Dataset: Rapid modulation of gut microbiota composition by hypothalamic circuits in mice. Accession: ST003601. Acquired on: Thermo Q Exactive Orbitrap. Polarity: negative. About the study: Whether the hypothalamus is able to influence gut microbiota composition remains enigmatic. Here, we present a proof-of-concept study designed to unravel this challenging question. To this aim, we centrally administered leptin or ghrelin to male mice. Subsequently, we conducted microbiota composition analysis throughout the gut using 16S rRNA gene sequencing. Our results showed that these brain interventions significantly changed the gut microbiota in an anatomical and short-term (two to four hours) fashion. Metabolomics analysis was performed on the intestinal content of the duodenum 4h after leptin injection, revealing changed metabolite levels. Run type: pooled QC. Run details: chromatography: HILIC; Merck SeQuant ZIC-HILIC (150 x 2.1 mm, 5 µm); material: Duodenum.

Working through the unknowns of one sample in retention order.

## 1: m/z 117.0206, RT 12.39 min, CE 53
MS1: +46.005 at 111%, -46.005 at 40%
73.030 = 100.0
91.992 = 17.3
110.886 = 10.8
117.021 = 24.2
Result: Best ion formula, uncertain: C5HN4-. Another ion of the same compound would help confirm this.

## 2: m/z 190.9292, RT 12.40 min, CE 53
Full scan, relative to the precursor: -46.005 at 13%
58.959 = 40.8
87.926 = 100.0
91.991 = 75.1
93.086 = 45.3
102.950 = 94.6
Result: Reads as inorganic or metal-containing ion. Estimated probability 0.65.

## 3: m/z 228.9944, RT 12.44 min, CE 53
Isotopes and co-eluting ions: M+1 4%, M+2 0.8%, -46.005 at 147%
68.996 = 100.0 <CF3->
112.987 = 30.4
182.990 = 7.2 <C3HF6O2- loss of CH2O2>
Result: Best ion formula, uncertain: C4H3F6O4-. Estimated probability 0.84.

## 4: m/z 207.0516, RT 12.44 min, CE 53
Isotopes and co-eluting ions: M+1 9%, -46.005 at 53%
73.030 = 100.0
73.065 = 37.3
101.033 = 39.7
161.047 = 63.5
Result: The ion is C7H11O7-. This scan alone may not settle the call.

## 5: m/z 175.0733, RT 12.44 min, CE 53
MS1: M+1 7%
52.984 = 8.4
73.041 = 17.7 <C2H5N2O->
88.041 = 100.0 <C3H6NO2- loss of C3H5NO2>
145.063 = 45.5
Result: Ion C6H11N2O4-, likely [M-H]- of C6H12N2O4; structure open. Estimated probability 0.81.
Structure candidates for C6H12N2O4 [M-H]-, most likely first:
H-ser-ala-oh, CC(NC(=O)C(N)CO)C(=O)O, p=0.15
none of these, p=0.85

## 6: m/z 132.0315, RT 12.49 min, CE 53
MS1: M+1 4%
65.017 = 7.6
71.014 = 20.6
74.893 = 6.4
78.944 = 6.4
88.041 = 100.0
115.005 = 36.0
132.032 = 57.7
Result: Mass differences fit NH3 to 115.005, CO2 to 88.041. Fragments with one fitting formula: 71.014 C3H3O2-.

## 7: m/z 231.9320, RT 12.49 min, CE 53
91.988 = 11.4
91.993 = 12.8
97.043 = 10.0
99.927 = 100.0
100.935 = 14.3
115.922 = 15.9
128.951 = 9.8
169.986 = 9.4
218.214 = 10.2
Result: Reads as inorganic or metal-containing ion. This scan alone may not settle the call. Estimated probability 0.78.

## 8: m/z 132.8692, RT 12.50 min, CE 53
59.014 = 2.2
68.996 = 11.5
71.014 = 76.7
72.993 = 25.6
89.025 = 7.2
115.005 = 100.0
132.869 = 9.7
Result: Unassigned. The spectrum may be mixed.

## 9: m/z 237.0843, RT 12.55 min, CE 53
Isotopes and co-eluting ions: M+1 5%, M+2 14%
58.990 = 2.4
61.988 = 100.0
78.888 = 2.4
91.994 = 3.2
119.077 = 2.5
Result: Candidate ion formulas, none certain: C6H13N4O6- (61% of fragment height).

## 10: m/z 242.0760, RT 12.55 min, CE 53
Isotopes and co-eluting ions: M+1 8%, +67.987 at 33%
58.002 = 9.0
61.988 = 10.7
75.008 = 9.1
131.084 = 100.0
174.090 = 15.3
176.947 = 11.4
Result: Best ion formula, uncertain: C7H13N3NaO5-. Another ion of the same compound would help confirm this.

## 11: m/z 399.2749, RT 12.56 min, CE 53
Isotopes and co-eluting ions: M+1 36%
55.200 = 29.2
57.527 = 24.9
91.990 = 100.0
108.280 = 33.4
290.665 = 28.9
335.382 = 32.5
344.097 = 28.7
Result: Best ion formula, uncertain: C22H39O6-. Some main peaks are unassigned, so the spectrum may be mixed.

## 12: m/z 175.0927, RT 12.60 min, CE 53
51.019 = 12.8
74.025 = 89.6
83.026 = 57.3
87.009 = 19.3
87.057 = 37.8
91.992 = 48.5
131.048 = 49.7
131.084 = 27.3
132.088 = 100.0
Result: Mass differences fit HNCO to 132.088. The spectrum may be mixed.

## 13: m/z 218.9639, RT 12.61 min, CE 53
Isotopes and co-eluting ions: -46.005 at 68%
68.996 = 8.3
76.970 = 21.2 <CHO2S->
94.981 = 8.7 <CH3O3S->
154.949 = 100.0 <C2H3O4S2- loss of CH2O2 + H2O>
172.959 = 14.5 <C2H5O5S2- loss of CH2O2>
192.844 = 9.6
Result: Best ion formula, uncertain: C3H7O7S2-. Estimated probability 0.79.

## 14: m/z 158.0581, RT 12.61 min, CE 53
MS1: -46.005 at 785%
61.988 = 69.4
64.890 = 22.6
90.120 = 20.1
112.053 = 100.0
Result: Best ion formula, uncertain: C3H13NO4P-. This scan alone may not settle the call.

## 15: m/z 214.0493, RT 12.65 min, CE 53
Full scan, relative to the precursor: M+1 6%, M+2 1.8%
78.959 = 100.0 <O3P- metaphosphate>
140.013 = 8.4
214.049 = 5.7 <C5H13NO6P- precursor>
Result: Likely glycerol-3-phosphoethanolamine, NCCOP(=O)(O)OCC(O)CO (C5H14NO6P, [M-H]-). Class: Glycerophospholipids. Estimated probability 0.77.
Structure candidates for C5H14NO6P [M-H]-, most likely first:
glycerol-3-phosphoethanolamine, NCCOP(=O)(O)OCC(O)CO, p=0.77
NCCOP(=O)(O)OC(CO)CO (in silico), p=0.03
none of these, p=0.20
